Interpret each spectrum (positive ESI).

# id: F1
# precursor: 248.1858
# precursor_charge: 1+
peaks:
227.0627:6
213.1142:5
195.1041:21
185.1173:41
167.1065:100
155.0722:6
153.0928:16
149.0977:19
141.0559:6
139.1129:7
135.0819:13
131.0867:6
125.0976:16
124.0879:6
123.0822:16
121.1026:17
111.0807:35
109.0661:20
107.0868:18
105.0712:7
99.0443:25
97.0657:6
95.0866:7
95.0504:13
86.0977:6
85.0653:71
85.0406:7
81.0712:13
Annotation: Peaks explained: 185.1173 C10H17O3+, 167.1065 C10H15O2+, 111.0807 C7H11O+, 85.0653 C5H9O+. Ion C12H26NO4+, likely [M+NH4]+ of C12H22O4; structure open. Confidence 0.84. Retention time: 1.3 min.

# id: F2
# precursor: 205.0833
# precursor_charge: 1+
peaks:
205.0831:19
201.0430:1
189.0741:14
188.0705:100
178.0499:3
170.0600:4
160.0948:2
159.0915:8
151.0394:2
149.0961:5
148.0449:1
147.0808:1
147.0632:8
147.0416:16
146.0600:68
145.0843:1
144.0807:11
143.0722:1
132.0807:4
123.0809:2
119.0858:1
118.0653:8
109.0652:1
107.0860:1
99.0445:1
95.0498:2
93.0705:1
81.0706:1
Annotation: Ion formula probably C10H14NaO3+. Some main peaks are unassigned, so the spectrum may be mixed. Retention time: 1.3 min.

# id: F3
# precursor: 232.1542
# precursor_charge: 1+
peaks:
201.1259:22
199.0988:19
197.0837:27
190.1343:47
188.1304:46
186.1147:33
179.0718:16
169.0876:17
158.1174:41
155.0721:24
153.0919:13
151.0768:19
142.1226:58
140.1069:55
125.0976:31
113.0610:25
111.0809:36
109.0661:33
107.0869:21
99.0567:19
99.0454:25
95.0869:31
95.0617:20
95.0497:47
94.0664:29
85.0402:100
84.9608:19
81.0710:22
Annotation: Fragment formulas: 158.1174 C8H16NO2+, 142.1226 C8H16NO+, 140.1069 C8H14NO+, 95.0497 C6H7O+. Ion formula probably C11H22NO4+. Retention time: 1.3 min.

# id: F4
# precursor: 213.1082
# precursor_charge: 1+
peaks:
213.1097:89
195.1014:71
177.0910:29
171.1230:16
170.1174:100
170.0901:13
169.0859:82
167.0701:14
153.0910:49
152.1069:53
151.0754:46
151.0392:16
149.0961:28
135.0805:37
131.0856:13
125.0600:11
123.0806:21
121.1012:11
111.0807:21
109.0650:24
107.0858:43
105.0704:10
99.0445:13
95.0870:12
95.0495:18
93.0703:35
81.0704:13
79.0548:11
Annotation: Fragments with one fitting formula: 79.0548 C6H7+. Retention time: 1.3 min.

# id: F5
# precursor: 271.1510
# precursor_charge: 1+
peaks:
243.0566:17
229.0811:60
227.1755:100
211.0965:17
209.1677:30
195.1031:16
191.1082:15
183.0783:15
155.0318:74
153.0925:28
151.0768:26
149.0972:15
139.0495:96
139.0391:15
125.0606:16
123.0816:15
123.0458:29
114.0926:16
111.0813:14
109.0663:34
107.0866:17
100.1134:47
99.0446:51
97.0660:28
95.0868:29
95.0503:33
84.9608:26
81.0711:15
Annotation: Unassigned. Retention time: 1.3 min.

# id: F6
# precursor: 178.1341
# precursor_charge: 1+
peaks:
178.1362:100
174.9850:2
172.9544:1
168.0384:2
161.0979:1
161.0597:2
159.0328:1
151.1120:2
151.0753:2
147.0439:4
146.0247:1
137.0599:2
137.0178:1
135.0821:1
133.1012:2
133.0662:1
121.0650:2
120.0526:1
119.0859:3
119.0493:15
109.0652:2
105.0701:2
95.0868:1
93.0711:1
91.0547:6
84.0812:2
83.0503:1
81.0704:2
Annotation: Fragments with one fitting formula: 133.1012 C10H13+, 119.0859 C9H11+, 91.0547 C7H7+. Possible markers: 91.0547 (benzyl or tropylium). Retention time: 1.4 min.

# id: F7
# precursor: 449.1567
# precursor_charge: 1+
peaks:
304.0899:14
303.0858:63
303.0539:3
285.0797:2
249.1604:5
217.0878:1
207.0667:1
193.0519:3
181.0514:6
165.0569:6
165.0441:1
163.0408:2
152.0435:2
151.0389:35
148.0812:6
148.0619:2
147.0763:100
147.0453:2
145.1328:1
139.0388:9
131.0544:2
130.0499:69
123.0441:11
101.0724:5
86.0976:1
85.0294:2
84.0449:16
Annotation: Peaks explained: 303.0858 C16H15O6+, 151.0389 C8H7O3+, 147.0763 C5H11N2O3+, 130.0499 C5H8NO3+, 123.0441 C7H7O2+, 84.0449 C4H6NO+. Ion C21H25N2O9+, likely [M+H]+ of C21H24N2O9; structure open. Confidence 0.88. Retention time: 1.4 min.
Ranked candidates for C21H24N2O9 [M+H]+: NC(=O)CCC(NCc1c(O)cc(O)c2c1OC(c1ccc(O)c(O)c1)C(O)C2)C(=O)O (in silico): 0.15; none of these: 0.85

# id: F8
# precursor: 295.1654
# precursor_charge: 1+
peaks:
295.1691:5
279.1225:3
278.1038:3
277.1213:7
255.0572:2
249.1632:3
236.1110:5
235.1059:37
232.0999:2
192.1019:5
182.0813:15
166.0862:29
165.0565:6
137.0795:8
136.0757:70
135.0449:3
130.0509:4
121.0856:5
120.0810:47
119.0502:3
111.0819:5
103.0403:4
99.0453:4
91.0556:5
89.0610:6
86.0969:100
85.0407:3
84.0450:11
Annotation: Assigned ions: 136.0757 C8H10NO+, 120.0810 C8H10N+, 86.0969 C5H12N+. Ion C15H23N2O4+, likely [M+H]+ of C15H22N2O4; structure open. Class: Carboxylic acids and derivatives. Confidence 0.95. Retention time: 1.4 min.
Ranked candidates for C15H22N2O4 [M+H]+: H-Leu-Tyr-OH, CC(C)CC(N)C(=O)NC(Cc1ccc(O)cc1)C(=O)O: 0.19; Ile-Tyr, CCC(C)C(N)C(=O)NC(Cc1ccc(O)cc1)C(=O)O: 0.06; none of these: 0.75

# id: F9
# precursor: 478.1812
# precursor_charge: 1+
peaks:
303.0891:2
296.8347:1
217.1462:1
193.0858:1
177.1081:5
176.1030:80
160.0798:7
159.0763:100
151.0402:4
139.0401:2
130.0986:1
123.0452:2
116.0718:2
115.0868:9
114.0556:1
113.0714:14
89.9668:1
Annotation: Fragments with one fitting formula: 159.0763 C6H11N2O3+, 115.0868 C5H11N2O+, 113.0714 C5H9N2O+. Retention time: 1.4 min.

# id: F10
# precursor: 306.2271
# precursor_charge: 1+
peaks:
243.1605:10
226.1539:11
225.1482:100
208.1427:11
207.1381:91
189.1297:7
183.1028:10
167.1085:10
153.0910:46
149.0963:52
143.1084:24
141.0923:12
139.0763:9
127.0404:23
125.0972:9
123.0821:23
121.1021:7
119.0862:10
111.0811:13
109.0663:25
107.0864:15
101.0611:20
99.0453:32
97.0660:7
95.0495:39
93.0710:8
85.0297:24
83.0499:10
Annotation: Ion formula probably C15H32NO5+. This spectrum alone may not be enough to confirm it. Confidence 0.57. Retention time: 1.4 min.

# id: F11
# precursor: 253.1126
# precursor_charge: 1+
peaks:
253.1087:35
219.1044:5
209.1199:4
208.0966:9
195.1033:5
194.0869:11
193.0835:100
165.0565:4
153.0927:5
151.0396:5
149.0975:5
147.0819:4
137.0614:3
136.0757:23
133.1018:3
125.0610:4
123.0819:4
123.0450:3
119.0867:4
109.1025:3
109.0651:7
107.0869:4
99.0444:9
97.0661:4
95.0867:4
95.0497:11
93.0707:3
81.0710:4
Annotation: Fragments with one fitting formula: 136.0757 C8H10NO+, 95.0497 C6H7O+. Possible markers: 136.0757 (tyrosine immonium). Retention time: 1.4 min.

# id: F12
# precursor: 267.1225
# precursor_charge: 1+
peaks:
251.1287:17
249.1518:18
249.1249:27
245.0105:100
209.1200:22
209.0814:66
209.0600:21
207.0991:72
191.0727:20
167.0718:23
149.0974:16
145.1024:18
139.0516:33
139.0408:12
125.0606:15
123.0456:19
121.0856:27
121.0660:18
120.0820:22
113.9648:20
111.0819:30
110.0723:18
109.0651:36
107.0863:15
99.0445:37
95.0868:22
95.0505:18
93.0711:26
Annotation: Fragments with one fitting formula: 109.0651 C7H9O+, 107.0863 C8H11+, 99.0445 C5H7O2+. Retention time: 1.4 min.

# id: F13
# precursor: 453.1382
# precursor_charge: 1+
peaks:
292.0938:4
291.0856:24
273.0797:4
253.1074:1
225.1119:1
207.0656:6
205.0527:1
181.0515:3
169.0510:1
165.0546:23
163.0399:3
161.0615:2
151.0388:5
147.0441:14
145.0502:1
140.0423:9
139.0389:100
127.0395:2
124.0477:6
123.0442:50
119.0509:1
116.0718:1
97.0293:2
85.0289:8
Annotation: Mass differences fit C6H10O5 to 291.0856. Assigned ions: 291.0856 C15H15O6+, 165.0546 C9H9O3+, 147.0441 C9H7O2+, 139.0389 C7H7O3+, 123.0442 C7H7O2+, 85.0289 C4H5O2+. [M+H]+ of C21H24O11; a weak lead is Catechin 7-O-glucopyranoside, OCC1OC(Oc2cc(O)c3c(c2)OC(c2ccc(O)c(O)c2)C(O)C3)C(O)C(O)C1O or something close to it. Class: Flavonoids. Confidence 0.50. Retention time: 1.5 min.
Ranked candidates for C21H24O11 [M+H]+: Catechin 7-O-glucopyranoside, OCC1OC(Oc2cc(O)c3c(c2)OC(c2ccc(O)c(O)c2)C(O)C3)C(O)C(O)C1O: 0.50; Catechin-5-O-glucoside, OCC1OC(Oc2cc(O)cc3c2CC(O)C(c2ccc(O)c(O)c2)O3)C(O)C(O)C1O: 0.17; Catechin 4'-O-glucopyranoside, OCC1OC(Oc2ccc(C3Oc4cc(O)cc(O)c4CC3O)cc2O)C(O)C(O)C1O: 0.07; Catechin 3'-glucoside, OCC1OC(Oc2cc(C3Oc4cc(O)cc(O)c4CC3O)ccc2O)C(O)C(O)C1O: 0.05; none of these: 0.21

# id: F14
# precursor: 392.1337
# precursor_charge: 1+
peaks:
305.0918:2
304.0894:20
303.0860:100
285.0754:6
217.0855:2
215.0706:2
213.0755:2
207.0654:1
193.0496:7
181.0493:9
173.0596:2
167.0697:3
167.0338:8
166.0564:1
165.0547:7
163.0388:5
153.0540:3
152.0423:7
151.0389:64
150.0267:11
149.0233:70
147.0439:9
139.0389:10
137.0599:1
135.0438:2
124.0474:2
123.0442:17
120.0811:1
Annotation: Fragment formulas: 303.0860 C16H15O6+, 149.0233 C8H5O3+. Ion C19H22NO8+, likely [M+NH4]+ of C19H18O8; structure open. Confidence 0.89. Retention time: 1.6 min.

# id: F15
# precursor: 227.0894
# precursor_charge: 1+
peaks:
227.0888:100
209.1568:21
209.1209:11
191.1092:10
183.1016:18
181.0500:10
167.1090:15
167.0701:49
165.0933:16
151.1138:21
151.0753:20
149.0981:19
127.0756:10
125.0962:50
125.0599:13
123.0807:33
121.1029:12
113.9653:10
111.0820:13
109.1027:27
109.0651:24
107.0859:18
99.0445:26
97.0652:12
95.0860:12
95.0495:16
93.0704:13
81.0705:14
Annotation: Ion C9H16NaO5+, likely [M+Na]+ of C9H16O5; structure open. Another ion of the same compound would help confirm this. Confidence 0.86. Retention time: 1.6 min.

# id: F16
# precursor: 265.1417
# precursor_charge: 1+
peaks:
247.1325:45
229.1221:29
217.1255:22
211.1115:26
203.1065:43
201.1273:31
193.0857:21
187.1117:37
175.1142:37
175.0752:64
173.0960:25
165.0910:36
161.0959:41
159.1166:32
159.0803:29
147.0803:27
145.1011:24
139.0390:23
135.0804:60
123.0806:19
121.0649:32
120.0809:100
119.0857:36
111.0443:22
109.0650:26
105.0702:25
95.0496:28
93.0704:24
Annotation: Mass differences fit H2O to 247.1325. Fragments with one fitting formula: 121.0649 C8H9O+, 120.0809 C8H10N+, 119.0857 C9H11+. Possible markers: 120.0809 (phenylalanine immonium). Retention time: 1.6 min.

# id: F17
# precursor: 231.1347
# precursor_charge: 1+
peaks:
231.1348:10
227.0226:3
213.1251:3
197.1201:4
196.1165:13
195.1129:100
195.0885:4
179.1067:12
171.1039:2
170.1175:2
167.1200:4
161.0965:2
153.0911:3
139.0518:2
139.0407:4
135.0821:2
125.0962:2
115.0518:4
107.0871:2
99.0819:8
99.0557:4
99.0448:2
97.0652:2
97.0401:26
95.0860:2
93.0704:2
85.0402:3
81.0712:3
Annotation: Mass differences fit 2 H2O to 195.1129. Tentative formulas, best first: C10H19N2O4+, score 0.50. The first would be C10H18N2O4 as [M+H]+. Under C10H19N2O4+: fragment formulas: 195.1129 C10H15N2O2+, 97.0401 C4H5N2O+. Retention time: 1.6 min.

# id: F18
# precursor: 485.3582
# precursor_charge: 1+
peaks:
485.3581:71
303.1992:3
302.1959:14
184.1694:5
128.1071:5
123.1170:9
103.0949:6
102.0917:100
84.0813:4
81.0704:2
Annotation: Main product ions: 302.1959 C15H28NO5+, 184.1694 C11H22NO+, 128.1071 C7H14NO+, 123.1170 C9H15+, 102.0917 C5H12NO+, 84.0813 C5H10N+. Likely CC1(C)CC(OC(=O)CCC(=O)OC2CC(C)(C)N(CCO)C(C)(C)C2)CC(C)(C)N1CCO (C26H48N2O6, [M+H]+). Class: Piperidines. Confidence 0.72. Retention time: 1.6 min.
Ranked candidates for C26H48N2O6 [M+H]+: CC1(C)CC(OC(=O)CCC(=O)OC2CC(C)(C)N(CCO)C(C)(C)C2)CC(C)(C)N1CCO: 0.72; CCON1C(C)(C)CC(OC(=O)CCC(=O)OC2CC(C)(C)N(OCC)C(C)(C)C2)CC1(C)C: 0.04; none of these: 0.24

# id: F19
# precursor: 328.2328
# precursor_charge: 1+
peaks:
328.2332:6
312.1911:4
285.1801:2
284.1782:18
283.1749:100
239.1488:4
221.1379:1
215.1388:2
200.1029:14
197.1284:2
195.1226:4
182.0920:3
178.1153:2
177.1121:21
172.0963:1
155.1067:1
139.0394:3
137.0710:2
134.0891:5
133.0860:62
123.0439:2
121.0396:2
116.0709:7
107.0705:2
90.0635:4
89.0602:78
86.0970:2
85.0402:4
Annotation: Mass differences fit C2H7N to 283.1749. Assigned ions: 283.1749 C12H27O7+, 239.1488 C10H23O6+, 195.1226 C8H19O5+, 177.1121 C8H17O4+, 133.0860 C6H13O3+, 89.0602 C4H9O2+. [M+NH4]+ of C14H30O7; best candidate, uncertain: CCOCCOCCOCCOCCOCCOCCO. Class: Organooxygen compounds. Confidence 0.61. Retention time: 1.6 min.
Ranked candidates for C14H30O7 [M+NH4]+: CCOCCOCCOCCOCCOCCOCCO: 0.61; none of these: 0.39

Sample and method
Source: Homo sapiens
Acquired on: Q Exactive
Preparation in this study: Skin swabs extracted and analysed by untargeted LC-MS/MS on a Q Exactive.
Material: skin swab
Title: MS Person Group 2
